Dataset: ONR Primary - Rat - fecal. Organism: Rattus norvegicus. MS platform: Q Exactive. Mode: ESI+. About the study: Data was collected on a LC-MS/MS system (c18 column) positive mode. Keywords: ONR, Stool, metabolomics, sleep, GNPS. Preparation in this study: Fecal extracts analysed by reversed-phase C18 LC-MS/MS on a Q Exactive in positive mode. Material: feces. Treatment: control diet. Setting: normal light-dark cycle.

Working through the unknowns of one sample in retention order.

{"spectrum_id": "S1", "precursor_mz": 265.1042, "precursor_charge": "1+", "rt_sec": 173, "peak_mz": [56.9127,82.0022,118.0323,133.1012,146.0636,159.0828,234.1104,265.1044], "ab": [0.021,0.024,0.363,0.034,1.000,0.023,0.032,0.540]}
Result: Composition C12H18NaO5+; not identified further. This ion alone may not settle the call. Some main peaks are unassigned, so the spectrum may be mixed.

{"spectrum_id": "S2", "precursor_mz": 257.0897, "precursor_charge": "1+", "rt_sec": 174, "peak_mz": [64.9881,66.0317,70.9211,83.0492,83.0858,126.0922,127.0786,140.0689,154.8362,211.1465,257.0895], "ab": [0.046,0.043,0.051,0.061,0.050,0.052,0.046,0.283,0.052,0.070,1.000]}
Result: C12H14N2NaO3+; most likely C12H14N2O3 as [M+Na]+. No structure assigned.

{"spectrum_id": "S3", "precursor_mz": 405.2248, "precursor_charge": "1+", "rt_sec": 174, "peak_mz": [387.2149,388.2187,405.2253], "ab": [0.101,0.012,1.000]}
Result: C21H34NaO6+; most likely C21H34O6 as [M+Na]+. No structure assigned. Estimated probability 0.98.
Peaks:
  405.2253 = C21H34NaO6+ precursor
  387.2149 = C21H32NaO5+ (loss of H2O)
Possible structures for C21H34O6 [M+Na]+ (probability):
  Sarcostin, CC(O)C1(O)CCC2(O)C3(O)CC=C4CC(O)CCC4(C)C3CC(O)C12C: 0.16
  CC(O)C1(O)CCC2(O)C3CC=C4CC(O)CCC4(C)C3C(O)C2(O)C1C: 0.03
  none of these: 0.81

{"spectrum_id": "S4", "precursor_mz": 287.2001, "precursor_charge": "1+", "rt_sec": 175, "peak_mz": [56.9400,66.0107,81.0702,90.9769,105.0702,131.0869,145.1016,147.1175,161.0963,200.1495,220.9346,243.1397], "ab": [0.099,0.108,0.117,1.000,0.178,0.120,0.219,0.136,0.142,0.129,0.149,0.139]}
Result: Tentative composition C19H27O2+. Some main peaks are unassigned, so the spectrum may be mixed.

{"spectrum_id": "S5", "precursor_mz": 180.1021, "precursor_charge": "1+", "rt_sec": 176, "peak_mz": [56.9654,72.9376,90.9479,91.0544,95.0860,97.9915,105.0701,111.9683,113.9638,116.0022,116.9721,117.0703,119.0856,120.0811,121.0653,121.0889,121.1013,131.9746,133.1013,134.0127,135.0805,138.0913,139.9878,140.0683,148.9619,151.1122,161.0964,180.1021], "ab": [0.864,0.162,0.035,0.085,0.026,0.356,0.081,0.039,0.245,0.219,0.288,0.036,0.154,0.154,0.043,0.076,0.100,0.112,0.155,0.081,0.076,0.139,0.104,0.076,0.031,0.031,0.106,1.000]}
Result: Composition C10H14NO2+; not identified further. This scan alone may not settle the call. Some main peaks are unassigned, so the spectrum may be mixed.

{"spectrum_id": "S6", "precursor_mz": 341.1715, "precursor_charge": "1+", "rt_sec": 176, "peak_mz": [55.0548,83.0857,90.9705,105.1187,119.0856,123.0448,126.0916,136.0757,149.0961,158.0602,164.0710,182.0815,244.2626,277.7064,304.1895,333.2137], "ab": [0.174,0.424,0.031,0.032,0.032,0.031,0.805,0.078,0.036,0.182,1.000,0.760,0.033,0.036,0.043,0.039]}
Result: Tentative composition C16H25N2O6+. This scan alone may not settle the call. Estimated probability 0.81.
Peaks:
  182.0815 = C9H12NO3+ (loss of C7H13NO3)
  164.0710 = C9H10NO2+ (loss of C7H15NO4)
  158.0602 = C10H8NO+ (loss of C6H17NO5)
  136.0757 = C8H10NO+
  126.0916 = C7H12NO+
  83.0857 = C6H11+
  55.0548 = C4H7+

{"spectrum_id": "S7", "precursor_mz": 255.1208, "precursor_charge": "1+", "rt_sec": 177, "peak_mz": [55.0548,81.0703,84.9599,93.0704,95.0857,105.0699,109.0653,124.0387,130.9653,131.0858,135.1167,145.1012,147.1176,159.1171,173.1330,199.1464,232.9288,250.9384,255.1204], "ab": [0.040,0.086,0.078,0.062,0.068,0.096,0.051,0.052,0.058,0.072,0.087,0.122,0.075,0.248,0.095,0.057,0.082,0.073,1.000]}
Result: Reads as inorganic or metal-containing ion. This scan alone may not settle the call. Estimated probability 0.78.

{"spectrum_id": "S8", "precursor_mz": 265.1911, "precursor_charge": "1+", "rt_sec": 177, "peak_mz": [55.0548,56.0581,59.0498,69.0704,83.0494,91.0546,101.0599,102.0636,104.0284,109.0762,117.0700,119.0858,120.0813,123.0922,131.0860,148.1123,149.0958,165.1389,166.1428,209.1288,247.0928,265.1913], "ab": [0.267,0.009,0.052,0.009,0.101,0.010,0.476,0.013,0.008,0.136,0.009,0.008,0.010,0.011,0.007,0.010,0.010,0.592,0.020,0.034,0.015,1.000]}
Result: Tentative composition C15H25N2O2+. Estimated probability 0.63.
Peaks:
  265.1913 = C15H25N2O2+ precursor
  209.1288 = C11H17N2O2+ (loss of C4H8)
  165.1389 = C10H17N2+ (loss of C5H8O2)
  109.0762 = C6H9N2+ (loss of C9H16O2)
  101.0599 = C5H9O2+ (loss of C10H16N2)
  83.0494 = C5H7O+ (loss of C10H18N2O)
  59.0498 = C3H7O+
  55.0548 = C4H7+

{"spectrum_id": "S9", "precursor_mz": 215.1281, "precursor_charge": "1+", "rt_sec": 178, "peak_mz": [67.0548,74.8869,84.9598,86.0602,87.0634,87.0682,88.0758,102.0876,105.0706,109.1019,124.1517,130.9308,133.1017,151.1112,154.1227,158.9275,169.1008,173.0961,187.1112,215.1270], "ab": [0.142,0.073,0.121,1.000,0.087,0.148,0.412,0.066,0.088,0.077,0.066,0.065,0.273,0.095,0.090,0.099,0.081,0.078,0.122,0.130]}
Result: Composition C11H19O4+; not identified further. This scan alone may not settle the call. Some main peaks are unassigned, so the spectrum may be mixed.

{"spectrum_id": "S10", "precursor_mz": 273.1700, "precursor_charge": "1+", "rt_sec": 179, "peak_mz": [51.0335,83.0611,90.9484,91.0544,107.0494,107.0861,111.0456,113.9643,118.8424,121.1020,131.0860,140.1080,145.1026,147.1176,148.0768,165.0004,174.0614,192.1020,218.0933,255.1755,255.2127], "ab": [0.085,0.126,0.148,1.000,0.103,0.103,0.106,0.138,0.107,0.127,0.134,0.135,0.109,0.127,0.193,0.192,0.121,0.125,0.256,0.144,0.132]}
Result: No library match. No formula scored well. By mass alone: 121.1020 C9H13+, 107.0861 C8H11+, 83.0611 C4H7N2+.

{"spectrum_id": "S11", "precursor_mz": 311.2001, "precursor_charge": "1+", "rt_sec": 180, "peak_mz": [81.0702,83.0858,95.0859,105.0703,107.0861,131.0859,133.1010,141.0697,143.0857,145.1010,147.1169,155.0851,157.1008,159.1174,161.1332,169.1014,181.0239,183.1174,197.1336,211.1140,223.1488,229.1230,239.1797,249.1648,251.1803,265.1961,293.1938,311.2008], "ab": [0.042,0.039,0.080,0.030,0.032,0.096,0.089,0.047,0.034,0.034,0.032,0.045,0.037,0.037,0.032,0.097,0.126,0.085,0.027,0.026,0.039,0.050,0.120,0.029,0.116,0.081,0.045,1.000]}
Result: Composition C21H27O2+; not identified further. Estimated probability 1.00.
Peaks:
  311.2008 = C21H27O2+ precursor
  265.1961 = C20H25+ (loss of CH2O2)
  251.1803 = C19H23+ (loss of C2H4O2)
  249.1648 = C19H21+ (loss of C2H6O2)
  239.1797 = C18H23+ (loss of C3H4O2)
  229.1230 = C15H17O2+ (loss of C6H10)
  223.1488 = C17H19+ (loss of C4H8O2)
  197.1336 = C15H17+ (loss of C6H10O2)
  183.1174 = C14H15+ (loss of C7H12O2)
  169.1014 = C13H13+ (loss of C8H14O2)
  161.1332 = C12H17+ (loss of C9H10O2)
  159.1174 = C12H15+ (loss of C9H12O2)
  157.1008 = C12H13+ (loss of C9H14O2)
  155.0851 = C12H11+ (loss of C9H16O2)
  147.1169 = C11H15+ (loss of C10H12O2)
  145.1010 = C11H13+ (loss of C10H14O2)
  143.0857 = C11H11+ (loss of C10H16O2)
  141.0697 = C11H9+ (loss of C10H18O2)
  133.1010 = C10H13+ (loss of C11H14O2)
  131.0859 = C10H11+ (loss of C11H16O2)
  107.0861 = C8H11+
  105.0703 = C8H9+
  95.0859 = C7H11+
  83.0858 = C6H11+
  81.0702 = C6H9+

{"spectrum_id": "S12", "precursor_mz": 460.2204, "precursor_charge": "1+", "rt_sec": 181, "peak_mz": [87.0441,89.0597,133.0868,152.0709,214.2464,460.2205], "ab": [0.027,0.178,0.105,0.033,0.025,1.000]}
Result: [M+Na]+ of C25H31N3O4; a weak lead is Dicoumaroyl Spermidine, O=C(C=Cc1ccc(O)cc1)NCCCCNCCCNC(=O)C=Cc1ccc(O)cc1 or something close to it. This ion alone may not settle the call. Estimated probability 0.60.
Peaks:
  460.2205 = C25H31N3NaO4+ precursor
  152.0709 = C8H10NO2+
  87.0441 = C4H7O2+

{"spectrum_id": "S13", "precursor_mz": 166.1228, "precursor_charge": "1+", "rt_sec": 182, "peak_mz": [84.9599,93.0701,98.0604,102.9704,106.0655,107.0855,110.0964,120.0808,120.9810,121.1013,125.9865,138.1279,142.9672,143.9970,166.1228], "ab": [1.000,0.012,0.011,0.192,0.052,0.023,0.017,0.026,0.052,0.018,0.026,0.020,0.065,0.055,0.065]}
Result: Tentative composition C10H16NO+. Some main peaks are unassigned, so the spectrum may be mixed.

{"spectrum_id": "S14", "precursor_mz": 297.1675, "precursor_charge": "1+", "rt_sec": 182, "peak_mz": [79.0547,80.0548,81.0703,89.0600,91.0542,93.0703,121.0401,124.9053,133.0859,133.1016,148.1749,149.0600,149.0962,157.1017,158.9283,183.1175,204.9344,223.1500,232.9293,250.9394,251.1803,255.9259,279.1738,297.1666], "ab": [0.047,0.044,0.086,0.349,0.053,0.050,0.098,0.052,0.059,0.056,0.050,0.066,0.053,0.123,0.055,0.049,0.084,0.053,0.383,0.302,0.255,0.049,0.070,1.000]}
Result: Reads as inorganic or metal-containing ion. This scan alone may not settle the call. Estimated probability 0.78.

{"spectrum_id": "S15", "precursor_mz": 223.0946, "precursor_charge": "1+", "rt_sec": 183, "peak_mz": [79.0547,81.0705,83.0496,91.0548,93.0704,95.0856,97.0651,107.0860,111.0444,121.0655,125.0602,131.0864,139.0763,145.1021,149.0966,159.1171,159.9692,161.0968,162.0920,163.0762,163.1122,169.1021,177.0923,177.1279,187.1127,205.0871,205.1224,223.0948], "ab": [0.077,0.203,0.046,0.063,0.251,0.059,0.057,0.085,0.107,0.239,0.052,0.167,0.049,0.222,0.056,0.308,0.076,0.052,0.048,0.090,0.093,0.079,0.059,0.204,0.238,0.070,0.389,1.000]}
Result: Tentative composition C10H16NaO4+. This scan alone may not settle the call.

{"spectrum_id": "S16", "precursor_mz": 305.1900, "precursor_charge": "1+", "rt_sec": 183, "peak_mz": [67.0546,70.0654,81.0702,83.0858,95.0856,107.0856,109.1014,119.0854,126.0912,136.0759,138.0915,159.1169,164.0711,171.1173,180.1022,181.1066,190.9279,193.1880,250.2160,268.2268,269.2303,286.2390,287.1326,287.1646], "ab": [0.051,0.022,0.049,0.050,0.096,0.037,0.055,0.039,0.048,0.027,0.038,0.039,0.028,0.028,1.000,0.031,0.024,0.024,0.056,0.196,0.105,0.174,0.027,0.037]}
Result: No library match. No formula scored well. By mass alone: 109.1014 C8H13+, 95.0856 C7H11+, 83.0858 C6H11+, 67.0546 C5H7+.

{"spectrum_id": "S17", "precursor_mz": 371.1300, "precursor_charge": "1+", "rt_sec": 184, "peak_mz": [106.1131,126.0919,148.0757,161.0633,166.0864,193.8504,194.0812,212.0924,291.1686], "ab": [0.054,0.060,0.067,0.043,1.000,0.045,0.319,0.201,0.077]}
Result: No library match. Ranked ion formulas (unconfirmed): C12H23N2O11+ (score 0.21, explains 73%). By mass alone: 126.0919 C7H12NO+.

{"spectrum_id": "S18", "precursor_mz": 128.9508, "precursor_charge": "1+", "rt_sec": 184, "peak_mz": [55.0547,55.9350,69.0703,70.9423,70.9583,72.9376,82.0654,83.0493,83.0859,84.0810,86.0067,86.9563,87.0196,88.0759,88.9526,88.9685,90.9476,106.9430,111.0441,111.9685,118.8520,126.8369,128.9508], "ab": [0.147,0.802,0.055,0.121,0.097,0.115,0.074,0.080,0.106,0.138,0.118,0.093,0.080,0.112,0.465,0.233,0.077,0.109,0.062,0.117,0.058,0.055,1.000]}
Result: Likely iron adduct ion: FeC2H3NO2+. Estimated probability 0.97.

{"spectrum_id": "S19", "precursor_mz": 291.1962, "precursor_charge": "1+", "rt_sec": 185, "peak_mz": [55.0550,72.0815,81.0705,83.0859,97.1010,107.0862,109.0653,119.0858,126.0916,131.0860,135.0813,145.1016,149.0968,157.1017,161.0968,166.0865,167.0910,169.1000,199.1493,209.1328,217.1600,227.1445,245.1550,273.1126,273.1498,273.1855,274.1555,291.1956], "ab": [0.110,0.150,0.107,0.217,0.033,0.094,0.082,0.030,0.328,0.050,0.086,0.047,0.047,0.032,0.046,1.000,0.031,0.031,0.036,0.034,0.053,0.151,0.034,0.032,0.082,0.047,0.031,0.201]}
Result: Tentative composition C18H27O3+. This scan alone may not settle the call. Some main peaks are unassigned, so the spectrum may be mixed.
